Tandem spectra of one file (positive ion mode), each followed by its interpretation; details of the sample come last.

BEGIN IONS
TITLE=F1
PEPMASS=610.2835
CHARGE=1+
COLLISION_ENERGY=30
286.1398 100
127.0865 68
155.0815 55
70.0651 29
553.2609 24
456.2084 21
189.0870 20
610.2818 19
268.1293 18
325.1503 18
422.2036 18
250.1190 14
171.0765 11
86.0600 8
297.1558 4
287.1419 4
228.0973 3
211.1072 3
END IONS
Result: Assigned ions: 286.1398 C12H20N3O5+, 155.0815 C7H11N2O2+, 127.0865 C6H11N2O+, 70.0651 C4H8N+. Tentatively NCC(=O)N1CCCC1C(=O)N1CC(O)CC1C(=O)NCC(=O)N1CCCC1C(=O)N1CC(O)CC1C(=O)NCC(=O)O or a related isomer (C26H39N7O10, [M+H]+). RT 109 s.
Structure candidates for C26H39N7O10 [M+H]+, most likely first: NCC(=O)N1CCCC1C(=O)N1CC(O)CC1C(=O)NCC(=O)N1CCCC1C(=O)N1CC(O)CC1C(=O)NCC(=O)O 0.61; other 0.39

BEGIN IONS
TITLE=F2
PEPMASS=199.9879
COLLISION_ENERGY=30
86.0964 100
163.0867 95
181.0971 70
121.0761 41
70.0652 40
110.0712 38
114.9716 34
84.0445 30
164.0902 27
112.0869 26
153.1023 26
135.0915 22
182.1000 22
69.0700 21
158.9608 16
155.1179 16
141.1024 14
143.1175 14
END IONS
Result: Likely metal adduct ion. This scan alone may not settle the call. The spectrum may be mixed. RT 109 s.

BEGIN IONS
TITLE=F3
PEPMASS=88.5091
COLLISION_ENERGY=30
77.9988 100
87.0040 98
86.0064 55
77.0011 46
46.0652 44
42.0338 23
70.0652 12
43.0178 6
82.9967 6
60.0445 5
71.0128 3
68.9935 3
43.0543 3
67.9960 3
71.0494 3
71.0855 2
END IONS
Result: No confident match or formula. The spectrum may be mixed. RT 109 s.

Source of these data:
Organism or sample type: Lacticaseibacillus casei
Instrument: Thermo Orbitrap Exploris 120
Material: bacterial cells
Time: 2 hours
Medium: MRS
Treatment: hydrogen peroxide oxidative stress
Dose: 1.5 mM
Method: positive ion mode, reversed phase
Genotype: wild type
Project: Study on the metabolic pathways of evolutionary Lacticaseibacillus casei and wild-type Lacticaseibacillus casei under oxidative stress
